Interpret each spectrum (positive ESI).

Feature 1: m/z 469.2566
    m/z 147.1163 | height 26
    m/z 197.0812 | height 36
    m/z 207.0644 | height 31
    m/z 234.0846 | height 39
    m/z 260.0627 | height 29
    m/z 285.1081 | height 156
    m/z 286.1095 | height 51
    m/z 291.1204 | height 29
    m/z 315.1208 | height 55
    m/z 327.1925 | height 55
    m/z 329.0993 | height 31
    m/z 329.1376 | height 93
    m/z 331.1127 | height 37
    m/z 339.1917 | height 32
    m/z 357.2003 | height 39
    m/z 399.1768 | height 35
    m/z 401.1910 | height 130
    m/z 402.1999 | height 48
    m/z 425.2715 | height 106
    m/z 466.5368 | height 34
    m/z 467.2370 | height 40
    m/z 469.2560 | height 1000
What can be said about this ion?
Ion C26H38NaO6+, likely [M+Na]+ of C26H38O6; structure open. A better scan would help confirm this. tR 8.0 min.
Peak assignments: 147.1163 = C11H15+; 197.0812 = C10H13O4+; 207.0644 = C11H11O4+; 285.1081 = C15H18NaO4+; 329.0993 = C16H18NaO6+; 329.1376 = C19H21O5+; 331.1127 = C16H20NaO6+; 357.2003 = C20H30NaO4+; 399.1768 = C21H28NaO6+; 401.1910 = C21H30NaO6+; 469.2560 = C26H38NaO6+ precursor

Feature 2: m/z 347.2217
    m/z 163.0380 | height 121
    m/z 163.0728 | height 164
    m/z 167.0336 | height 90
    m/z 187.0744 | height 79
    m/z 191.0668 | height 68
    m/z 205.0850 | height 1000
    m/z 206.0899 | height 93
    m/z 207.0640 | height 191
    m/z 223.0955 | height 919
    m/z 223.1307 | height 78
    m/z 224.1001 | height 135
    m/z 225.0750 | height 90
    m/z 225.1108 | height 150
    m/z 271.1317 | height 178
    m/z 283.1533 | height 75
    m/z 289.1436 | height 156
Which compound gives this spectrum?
Ion C21H31O4+, likely [M+H]+ of C21H30O4; structure open. tR 8.0 min.
Peak assignments: 163.0380 = C9H7O3+; 167.0336 = C8H7O4+; 187.0744 = C12H11O2+; 205.0850 = C12H13O3+; 207.0640 = C11H11O4+; 223.0955 = C12H15O4+; 223.1307 = C13H19O3+; 225.1108 = C12H17O4+; 289.1436 = C17H21O4+

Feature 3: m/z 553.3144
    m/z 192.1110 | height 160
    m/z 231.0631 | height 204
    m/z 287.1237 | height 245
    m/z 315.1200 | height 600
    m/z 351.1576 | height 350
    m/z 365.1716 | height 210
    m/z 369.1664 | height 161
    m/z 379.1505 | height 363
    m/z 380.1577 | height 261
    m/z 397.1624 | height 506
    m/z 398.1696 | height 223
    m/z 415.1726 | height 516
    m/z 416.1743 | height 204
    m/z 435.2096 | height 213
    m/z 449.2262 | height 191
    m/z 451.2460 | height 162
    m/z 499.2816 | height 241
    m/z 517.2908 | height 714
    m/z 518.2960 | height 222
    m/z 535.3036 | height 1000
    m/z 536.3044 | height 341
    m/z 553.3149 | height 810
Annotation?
Best ion formula, uncertain: C33H45O7+. tR 7.6 min.
Peak assignments: 231.0631 = C13H11O4+; 315.1200 = C18H19O5+; 351.1576 = C22H23O4+; 365.1716 = C23H25O4+; 369.1664 = C22H25O5+; 379.1505 = C23H23O5+; 397.1624 = C23H25O6+; 415.1726 = C23H27O7+; 451.2460 = C28H35O5+; 499.2816 = C33H39O4+; 517.2908 = C33H41O5+; 535.3036 = C33H43O6+; 553.3149 = C33H45O7+ precursor

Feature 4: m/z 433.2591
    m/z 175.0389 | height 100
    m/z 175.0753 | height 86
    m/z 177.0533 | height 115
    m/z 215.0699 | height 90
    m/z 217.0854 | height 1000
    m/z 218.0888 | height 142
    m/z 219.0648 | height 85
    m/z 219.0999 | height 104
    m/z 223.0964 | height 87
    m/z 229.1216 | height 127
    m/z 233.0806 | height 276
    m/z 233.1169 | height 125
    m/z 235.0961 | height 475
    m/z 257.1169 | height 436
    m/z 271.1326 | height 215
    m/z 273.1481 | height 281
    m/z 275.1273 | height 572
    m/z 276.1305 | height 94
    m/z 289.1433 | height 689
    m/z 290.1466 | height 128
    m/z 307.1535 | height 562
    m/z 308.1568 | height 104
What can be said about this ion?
Ion C25H37O6+, likely [M+H]+ of C25H36O6; structure open. tR 7.9 min.
Peak assignments: 175.0389 = C10H7O3+; 175.0753 = C11H11O2+; 177.0533 = C10H9O3+; 215.0699 = C13H11O3+; 217.0854 = C13H13O3+; 219.0648 = C12H11O4+; 219.0999 = C13H15O3+; 223.0964 = C12H15O4+; 229.1216 = C15H17O2+; 233.0806 = C13H13O4+; 233.1169 = C14H17O3+; 235.0961 = C13H15O4+; 257.1169 = C16H17O3+; 271.1326 = C17H19O3+; 273.1481 = C17H21O3+; 275.1273 = C16H19O4+; 289.1433 = C17H21O4+; 307.1535 = C17H23O5+

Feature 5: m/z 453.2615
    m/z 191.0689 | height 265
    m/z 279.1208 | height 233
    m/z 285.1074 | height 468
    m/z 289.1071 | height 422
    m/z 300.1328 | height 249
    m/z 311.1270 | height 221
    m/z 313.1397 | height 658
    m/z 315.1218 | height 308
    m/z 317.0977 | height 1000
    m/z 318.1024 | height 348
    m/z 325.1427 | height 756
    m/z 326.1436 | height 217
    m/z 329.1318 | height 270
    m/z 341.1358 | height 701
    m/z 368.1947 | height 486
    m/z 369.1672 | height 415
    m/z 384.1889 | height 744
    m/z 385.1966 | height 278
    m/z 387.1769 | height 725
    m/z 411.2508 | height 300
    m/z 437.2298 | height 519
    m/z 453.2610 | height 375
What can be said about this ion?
Ion C26H38NaO5+, likely [M+Na]+ of C26H38O5; structure open. Another ion of the same compound would help confirm this. tR 7.8 min.
Peak assignments: 191.0689 = C11H11O3+; 285.1074 = C15H18NaO4+; 289.1071 = C16H17O5+; 329.1318 = C17H22NaO5+; 341.1358 = C18H22NaO5+; 369.1672 = C20H26NaO5+; 385.1966 = C21H30NaO5+; 437.2298 = C25H34NaO5+; 453.2610 = C26H38NaO5+ precursor

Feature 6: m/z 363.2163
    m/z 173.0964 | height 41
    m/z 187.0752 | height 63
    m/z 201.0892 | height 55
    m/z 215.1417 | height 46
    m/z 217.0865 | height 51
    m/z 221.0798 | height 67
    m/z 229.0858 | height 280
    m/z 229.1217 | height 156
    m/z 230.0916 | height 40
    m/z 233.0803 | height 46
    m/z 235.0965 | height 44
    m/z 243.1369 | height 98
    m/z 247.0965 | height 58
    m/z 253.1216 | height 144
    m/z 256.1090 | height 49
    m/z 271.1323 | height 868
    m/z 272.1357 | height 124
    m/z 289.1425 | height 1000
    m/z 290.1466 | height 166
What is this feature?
Ion C21H31O5+, likely [M+H]+ of C21H30O5; structure open. Some main peaks are unassigned, so the spectrum may be mixed. tR 7.8 min.

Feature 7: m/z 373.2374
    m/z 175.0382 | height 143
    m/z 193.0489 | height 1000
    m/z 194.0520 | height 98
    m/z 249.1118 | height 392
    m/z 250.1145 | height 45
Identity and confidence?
Ion C23H33O4+, likely [M+H]+ of C23H32O4; structure open. tR 8.1 min.
Structure candidates for C23H32O4 [M+H]+, most likely first: CC(C)=CCCC(C)=CCc1c(O)c(CC=C(C)C)c(C)c(C(=O)O)c1O, p=10%; CC(=O)c1c(O)c(CC=C(C)C)c(O)c(CC=C(C)CCC=C(C)C)c1O (in silico), p=6%; CC(=O)C1=C(O)C(CC=C(C)C)=C(O)C(CC=C(C)C)(CC=C(C)C)C1=O, p=4%; something else, p=80%
Peak assignments: 175.0382 = C10H7O3+; 193.0489 = C10H9O4+; 249.1118 = C14H17O4+

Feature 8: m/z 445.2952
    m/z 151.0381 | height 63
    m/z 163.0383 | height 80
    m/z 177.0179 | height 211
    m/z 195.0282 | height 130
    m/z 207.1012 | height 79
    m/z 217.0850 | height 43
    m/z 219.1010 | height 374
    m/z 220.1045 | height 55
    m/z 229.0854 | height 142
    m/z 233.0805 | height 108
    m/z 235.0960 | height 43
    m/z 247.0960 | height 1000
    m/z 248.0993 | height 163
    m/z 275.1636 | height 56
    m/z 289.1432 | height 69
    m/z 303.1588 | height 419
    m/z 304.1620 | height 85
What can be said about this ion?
Tentative formulas, best first: C27H41O5+ (score 0.62, explains 84%). Under C27H41O5+: main product ions: 303.1588 C18H23O4+, 289.1432 C17H21O4+, 275.1636 C17H23O3+, 247.0960 C14H15O4+, 235.0960 C13H15O4+, 233.0805 C13H13O4+, 229.0854 C14H13O3+, 219.1010 C13H15O3+, 217.0850 C13H13O3+, 207.1012 C12H15O3+, 195.0282 C9H7O5+, 177.0179 C9H5O4+, 163.0383 C9H7O3+, 151.0381 C8H7O3+. tR 8.1 min.

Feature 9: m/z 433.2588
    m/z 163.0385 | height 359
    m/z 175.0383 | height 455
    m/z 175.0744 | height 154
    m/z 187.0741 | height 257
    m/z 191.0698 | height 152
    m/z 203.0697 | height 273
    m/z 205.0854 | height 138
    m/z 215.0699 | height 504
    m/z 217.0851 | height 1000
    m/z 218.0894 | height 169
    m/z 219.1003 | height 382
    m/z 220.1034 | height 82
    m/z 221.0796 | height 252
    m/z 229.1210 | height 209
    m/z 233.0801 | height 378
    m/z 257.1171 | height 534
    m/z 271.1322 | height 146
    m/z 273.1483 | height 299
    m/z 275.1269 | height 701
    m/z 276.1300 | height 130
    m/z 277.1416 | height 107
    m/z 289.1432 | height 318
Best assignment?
Ion C25H37O6+, likely [M+H]+ of C25H36O6; structure open. tR 8.0 min.
Peak assignments: 163.0385 = C9H7O3+; 175.0383 = C10H7O3+; 175.0744 = C11H11O2+; 187.0741 = C12H11O2+; 191.0698 = C11H11O3+; 203.0697 = C12H11O3+; 205.0854 = C12H13O3+; 215.0699 = C13H11O3+; 217.0851 = C13H13O3+; 219.1003 = C13H15O3+; 221.0796 = C12H13O4+; 229.1210 = C15H17O2+; 233.0801 = C13H13O4+; 257.1171 = C16H17O3+; 271.1322 = C17H19O3+; 273.1483 = C17H21O3+; 275.1269 = C16H19O4+; 277.1416 = C16H21O4+; 289.1432 = C17H21O4+

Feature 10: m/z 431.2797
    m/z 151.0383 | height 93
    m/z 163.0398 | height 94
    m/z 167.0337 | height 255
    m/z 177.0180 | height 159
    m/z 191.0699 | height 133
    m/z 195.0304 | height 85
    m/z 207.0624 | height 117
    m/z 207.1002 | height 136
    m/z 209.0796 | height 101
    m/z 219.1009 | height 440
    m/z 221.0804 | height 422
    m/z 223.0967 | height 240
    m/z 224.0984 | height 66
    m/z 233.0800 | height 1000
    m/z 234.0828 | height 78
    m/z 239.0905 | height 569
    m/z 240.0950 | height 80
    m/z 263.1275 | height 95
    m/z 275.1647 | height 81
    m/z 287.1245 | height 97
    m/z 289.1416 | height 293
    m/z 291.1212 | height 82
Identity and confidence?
Ion C26H39O5+, likely [M+H]+ of C26H38O5; structure open. A better scan would help confirm this. tR 7.6 min.
Peak assignments: 151.0383 = C8H7O3+; 167.0337 = C8H7O4+; 177.0180 = C9H5O4+; 191.0699 = C11H11O3+; 207.0624 = C11H11O4+; 207.1002 = C12H15O3+; 209.0796 = C11H13O4+; 219.1009 = C13H15O3+; 221.0804 = C12H13O4+; 223.0967 = C12H15O4+; 233.0800 = C13H13O4+; 239.0905 = C12H15O5+; 263.1275 = C15H19O4+; 275.1647 = C17H23O3+; 287.1245 = C17H19O4+; 289.1416 = C17H21O4+; 291.1212 = C16H19O5+

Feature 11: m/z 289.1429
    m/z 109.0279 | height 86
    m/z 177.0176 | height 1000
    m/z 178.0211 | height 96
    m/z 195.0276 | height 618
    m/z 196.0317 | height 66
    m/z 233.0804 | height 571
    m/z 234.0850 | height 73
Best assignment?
Ion C17H21O4+, likely [M+H]+ of C17H20O4; structure open. tR 7.8 min.
Structure candidates for C17H20O4 [M+H]+, most likely first: CC(C)=CCc1cc(C(=O)O)cc(C(=O)C=C(C)C)c1O, p=23%; CC(C)=CCc1cc(C(=O)O)cc2c1OC(C)(C)CC2=O, p=15%; something else, p=62%
Peak assignments: 109.0279 = C6H5O2+; 177.0176 = C9H5O4+; 233.0804 = C13H13O4+

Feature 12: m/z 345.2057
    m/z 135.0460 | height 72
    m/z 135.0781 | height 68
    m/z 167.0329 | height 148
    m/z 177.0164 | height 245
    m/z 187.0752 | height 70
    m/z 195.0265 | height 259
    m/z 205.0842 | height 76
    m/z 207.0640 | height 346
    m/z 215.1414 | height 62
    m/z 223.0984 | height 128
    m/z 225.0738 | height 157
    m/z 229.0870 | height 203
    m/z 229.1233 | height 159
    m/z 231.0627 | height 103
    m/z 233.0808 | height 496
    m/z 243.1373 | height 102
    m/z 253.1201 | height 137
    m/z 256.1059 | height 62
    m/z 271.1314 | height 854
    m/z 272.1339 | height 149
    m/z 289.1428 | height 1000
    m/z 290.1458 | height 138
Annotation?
Ion C21H29O4+, likely [M+H]+ of C21H28O4; structure open. tR 7.8 min.
Peak assignments: 167.0329 = C8H7O4+; 177.0164 = C9H5O4+; 187.0752 = C12H11O2+; 205.0842 = C12H13O3+; 207.0640 = C11H11O4+; 215.1414 = C15H19O+; 231.0627 = C13H11O4+; 233.0808 = C13H13O4+; 243.1373 = C16H19O2+; 271.1314 = C17H19O3+; 289.1428 = C17H21O4+

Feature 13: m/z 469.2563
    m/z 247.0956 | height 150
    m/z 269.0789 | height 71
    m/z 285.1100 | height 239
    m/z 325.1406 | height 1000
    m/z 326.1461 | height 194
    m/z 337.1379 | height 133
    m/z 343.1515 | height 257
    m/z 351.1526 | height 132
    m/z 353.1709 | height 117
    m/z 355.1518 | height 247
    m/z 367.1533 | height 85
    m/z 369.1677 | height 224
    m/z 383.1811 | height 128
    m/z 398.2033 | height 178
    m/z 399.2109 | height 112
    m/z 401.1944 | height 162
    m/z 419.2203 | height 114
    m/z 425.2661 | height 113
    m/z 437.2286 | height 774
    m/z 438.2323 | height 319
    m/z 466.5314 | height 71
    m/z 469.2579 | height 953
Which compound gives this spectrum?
Ion C26H38NaO6+, likely [M+Na]+ of C26H38O6; structure open. A better scan would help confirm this. tR 8.1 min.
Peak assignments: 247.0956 = C14H15O4+; 269.0789 = C14H14NaO4+; 325.1406 = C18H22NaO4+; 337.1379 = C19H22NaO4+; 351.1526 = C20H24NaO4+; 353.1709 = C20H26NaO4+; 355.1518 = C19H24NaO5+; 369.1677 = C20H26NaO5+; 399.2109 = C22H32NaO5+; 425.2661 = C25H38NaO4+; 437.2286 = C25H34NaO5+; 469.2579 = C26H38NaO6+ precursor

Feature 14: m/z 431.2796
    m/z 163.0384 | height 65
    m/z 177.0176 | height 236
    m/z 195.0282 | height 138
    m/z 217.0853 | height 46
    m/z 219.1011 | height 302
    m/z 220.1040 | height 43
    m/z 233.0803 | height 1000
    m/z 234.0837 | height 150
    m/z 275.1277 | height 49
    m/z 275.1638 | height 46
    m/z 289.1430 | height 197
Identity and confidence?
Ion C26H39O5+, likely [M+H]+ of C26H38O5; structure open. A better scan would help confirm this. tR 7.9 min.
Structure candidates for C26H38O5 [M+H]+, most likely first: Lupulone C, CC(C)=CCC1(CC=C(C)C)C(=O)C(C(=O)CC(C)C)=C2OC(C(C)(C)O)CC2=C1O, p=28%; CCC(C)C(=O)C1=C(O)C(CC=C(C)C)=C2OC(C(C)(C)O)CC2(CC=C(C)C)C1=O (in silico), p=6%; CCC(C)C(=O)C1=C2OC(C(C)(C)O)CC2=C(O)C(CC=C(C)C)(CC=C(C)C)C1=O, p=5%; something else, p=61%
Peak assignments: 163.0384 = C9H7O3+; 177.0176 = C9H5O4+; 195.0282 = C9H7O5+; 217.0853 = C13H13O3+; 219.1011 = C13H15O3+; 233.0803 = C13H13O4+; 275.1277 = C16H19O4+; 275.1638 = C17H23O3+; 289.1430 = C17H21O4+

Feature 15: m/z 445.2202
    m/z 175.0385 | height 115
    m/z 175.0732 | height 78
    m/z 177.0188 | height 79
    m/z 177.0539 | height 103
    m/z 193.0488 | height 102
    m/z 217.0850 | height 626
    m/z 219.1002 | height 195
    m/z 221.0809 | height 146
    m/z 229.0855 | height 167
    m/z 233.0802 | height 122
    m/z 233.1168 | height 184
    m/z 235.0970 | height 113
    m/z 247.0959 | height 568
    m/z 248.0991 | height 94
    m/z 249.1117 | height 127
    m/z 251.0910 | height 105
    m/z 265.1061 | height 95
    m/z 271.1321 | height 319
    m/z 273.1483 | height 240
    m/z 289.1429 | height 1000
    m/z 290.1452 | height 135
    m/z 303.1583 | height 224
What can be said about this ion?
Best ion formula, uncertain: C23H34NaO7+. Another ion of the same compound would help confirm this. tR 8.1 min.
Peak assignments: 175.0385 = C10H7O3+; 177.0188 = C9H5O4+; 177.0539 = C10H9O3+; 193.0488 = C10H9O4+; 217.0850 = C13H13O3+; 219.1002 = C13H15O3+; 221.0809 = C12H13O4+; 229.0855 = C14H13O3+; 233.0802 = C13H13O4+; 233.1168 = C14H17O3+; 235.0970 = C13H15O4+; 247.0959 = C14H15O4+; 249.1117 = C14H17O4+; 251.0910 = C13H15O5+; 265.1061 = C14H17O5+; 271.1321 = C17H19O3+; 273.1483 = C17H21O3+; 289.1429 = C17H21O4+; 303.1583 = C18H23O4+

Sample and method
Source given for the study: food metagenome
MS platform: maXis
Sample metadata: method: C18 reverse phase UHPLC, ESI positive, Bruker maXis impact HD; material: Grain_mixtures_zoo_foods_other_plant; extract: ethanol-water (19:1); setting: solid material, frozen; food category: food_source_plant
Data set: GFOP - Food - Beverage - Data set 1
Keywords: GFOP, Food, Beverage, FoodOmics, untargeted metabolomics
